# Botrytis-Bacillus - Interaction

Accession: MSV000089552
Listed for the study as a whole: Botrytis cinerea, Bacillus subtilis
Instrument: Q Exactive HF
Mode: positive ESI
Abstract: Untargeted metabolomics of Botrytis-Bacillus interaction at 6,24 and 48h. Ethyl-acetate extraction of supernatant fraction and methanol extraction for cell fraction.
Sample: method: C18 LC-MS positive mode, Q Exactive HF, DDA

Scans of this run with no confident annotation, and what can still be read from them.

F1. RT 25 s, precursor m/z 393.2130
70.0657 [7] [C4H8N+] 72.0811 [5] [C4H10N+] 86.0970 [31] [C5H12N+] 88.9096 [4] 120.0809 [100] [C8H10N+] 141.1021 [12] [C7H13N2O+] 156.8098 [5] 164.1062 [11] 166.0863 [37] [C9H12NO2+] 169.0964 [6] [C8H13N2O2+] 183.1239 [4] [C8H15N4O+] 196.1329 [5] [C11H18NO2+] 211.1077 [52] [C10H15N2O3+] 228.1320 [6] 230.1371 [10] 309.1808 [28] [C16H25N2O4+ loss of C3H4N2O] 339.1905 [5] 357.2025 [8]
Tentatively Asn-Leu-Phe, CC(C)CC(NC(=O)C(N)CC(N)=O)C(=O)NC(Cc1ccccc1)C(=O)O or a related isomer (C19H28N4O5, [M+H]+). (p = 0.51).
Structure candidates for C19H28N4O5 [M+H]+, most likely first: 0.11 Asn-Leu-Phe, CC(C)CC(NC(=O)C(N)CC(N)=O)C(=O)NC(Cc1ccccc1)C(=O)O; 0.89 none of these

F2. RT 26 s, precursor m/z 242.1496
69.0705 [2] 84.0449 [38] [C4H6NO+] 84.0813 [7] [C5H10N+] 86.0969 [100] [C5H12N+] 112.0760 [2] 113.0347 [2] 113.1075 [3] 129.0659 [11] [C5H9N2O2+] 129.1023 [5] [C6H13N2O+] 141.0658 [7] [C6H9N2O2+] 141.1021 [8] [C7H13N2O+] 169.0976 [2] 197.1284 [60] [C10H17N2O2+ loss of CH3NO] 197.1607 [7] 225.1230 [35] [C11H17N2O3+ loss of NH3] 225.1595 [28]
Tentatively CC(C)CC1NC(=O)C(CCC(N)=O)NC1=O or a related isomer (C11H19N3O3, [M+H]+). Class: Carboxylic acids and derivatives. (p = 0.62).
Structure candidates for C11H19N3O3 [M+H]+, most likely first: 0.62 CC(C)CC1NC(=O)C(CCC(N)=O)NC1=O; 0.03 3-(5-butan-2-yl-3,6-dioxopiperazin-2-yl)propanamide, CCC(C)C1NC(=O)C(CCC(N)=O)NC1=O (in silico); 0.35 none of these

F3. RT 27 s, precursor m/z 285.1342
82.0531 [8] 83.0608 [6] [C4H7N2+] 95.0607 [2] 110.0715 [100] [C5H8N3+] 120.0810 [25] [C8H10N+] 130.0654 [2] 138.0658 [4] 166.0609 [18] [C7H8N3O2+] 212.1181 [34] [C13H14N3+ loss of C2H3NO2] 218.9397 [7] 224.1189 [2] 240.1129 [2] 257.1394 [17] [C14H17N4O+ loss of CO] 268.1080 [11] [C15H14N3O2+ loss of NH3] 285.1343 [75] [precursor]
Likely CYCLO(-HIS-PHE), O=C1NC(Cc2cnc[nH]2)C(=O)NC1Cc1ccccc1 or a close isomer (C15H16N4O2, [M+H]+). Class: Carboxylic acids and derivatives. (p = 0.71).
Structure candidates, most likely first: 0.71 CYCLO(-HIS-PHE), O=C1NC(Cc2cnc[nH]2)C(=O)NC1Cc1ccccc1 as [M+H]+; 0.09 Phe-his, NC(Cc1ccccc1)C(=O)NC(Cc1cnc[nH]1)C(=O)O as [M+H-H2O]+; 0.20 none of these

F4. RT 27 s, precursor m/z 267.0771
56.0502 [12] [C3H6N+] 58.0657 [3] 58.0884 [2] 70.0656 [8] [C4H8N+] 74.0606 [100] [C3H8NO+] 74.0965 [2] 84.0448 [3] 86.0966 [3] 110.0715 [6] 120.0809 [47] [C8H10N+] 130.0645 [2] 166.0862 [37] [C9H12NO2+] 176.0556 [14] [C7H9N2NaO2+•] 203.0789 [62] [C9H12N2NaO2+ loss of CH4OS] 221.1280 [4] 267.0772 [78] [precursor]
Ion formula probably C10H16N2NaO3S+. (p = 0.70).
Structure candidates for C10H16N2O3S [M+Na]+, most likely first: 0.49 Cyclo(L-Pro-OMet), C[S+]([O-])CCC1NC(=O)C2CCCN2C1=O; 0.51 none of these

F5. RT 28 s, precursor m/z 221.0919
73.0474 [3] 91.0579 [8] 94.0656 [3] 107.0494 [11] [C7H7O+] 130.0651 [22] [C9H8N+ loss of C2H5NO3] 132.0444 [14] [C8H6NO+ loss of C3H7NO2] 136.0758 [3] 147.0635 [3] 157.0759 [13] [C10H9N2+ loss of CH2O2 + H2O] 158.0600 [50] [C10H8NO+ loss of CH5NO2] 175.0864 [100] [C10H11N2O+ loss of CH2O2] 176.0702 [2] 186.0548 [2] 204.0653 [3] 221.0919 [13] [precursor]
Tentatively Oxindolylalanine, NC(CC1C(=O)Nc2ccccc21)C(=O)O (C11H12N2O3, [M+H]+). Class: Indoles and derivatives. (p = 0.64).
Structure candidates for C11H12N2O3 [M+H]+, most likely first: 0.64 Oxindolylalanine, NC(CC1C(=O)Nc2ccccc21)C(=O)O; 0.04 O=C(O)C1CC2c3ccccc3NOC2N1; 0.04 2-(3-amino-2-oxo-3,4-dihydro-1H-quinolin-4-yl)acetic acid, NC1C(=O)Nc2ccccc2C1CC(=O)O; 0.03 O=C(O)C1CC2(O)c3ccccc3NC2N1; 0.25 none of these

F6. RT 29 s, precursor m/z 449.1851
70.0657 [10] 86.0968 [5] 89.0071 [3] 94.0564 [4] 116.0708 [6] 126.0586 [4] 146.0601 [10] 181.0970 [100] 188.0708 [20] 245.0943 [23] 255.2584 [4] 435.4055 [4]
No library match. No confident formula. By mass alone: 116.0708 C5H10NO2+, 86.0968 C5H12N+.

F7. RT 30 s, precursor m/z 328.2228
55.0549 [4] 70.0657 [100] [C4H8N+] 72.0813 [64] [C4H10N+] 86.0969 [93] [C5H12N+] 89.0598 [3] 110.0716 [3] 116.0708 [83] [C5H10NO2+] 120.0809 [3] 133.0847 [3] 169.1328 [7] [C9H17N2O+] 185.1647 [62] [C10H21N2O+] 197.1282 [5] [C10H17N2O2+] 213.1592 [8] [C11H21N2O2+] 218.7668 [3] 218.7922 [12] 229.1546 [57] [C11H21N2O3+ loss of C5H9NO] 264.1206 [4] 292.1163 [3]
Tentatively Leu-Val-Pro, CC(C)CC(N)C(=O)NC(C(=O)N1CCCC1C(=O)O)C(C)C or a related isomer (C16H29N3O4, [M+H]+). Class: Carboxylic acids and derivatives. (p = 0.51).
Structure candidates for C16H29N3O4 [M+H]+, most likely first: 0.14 Ile-Val-Pro, CCC(C)C(N)C(=O)NC(C(=O)N1CCCC1C(=O)O)C(C)C; 0.06 Leu-Val-Pro, CC(C)CC(N)C(=O)NC(C(=O)N1CCCC1C(=O)O)C(C)C; 0.06 Val-Ile-Pro, CCC(C)C(NC(=O)C(N)C(C)C)C(=O)N1CCCC1C(=O)O; 0.74 none of these

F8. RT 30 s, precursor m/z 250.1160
70.0656 [19] [C4H8N+] 79.9083 [4] 81.0699 [4] [C6H9+] 84.0448 [7] [C4H6NO+] 84.0809 [4] [C5H10N+] 86.0970 [22] [C5H12N+] 136.0751 [4] [C8H10NO+] 137.0784 [6] 163.0634 [4] [C9H9NO2+•] 179.0406 [4] 250.1159 [100] [precursor]
Ion C10H17N3NaO3+, likely [M+Na]+ of C10H17N3O3; structure open. Class: Carboxylic acids and derivatives. This ion alone may not settle the call. (p = 0.84)
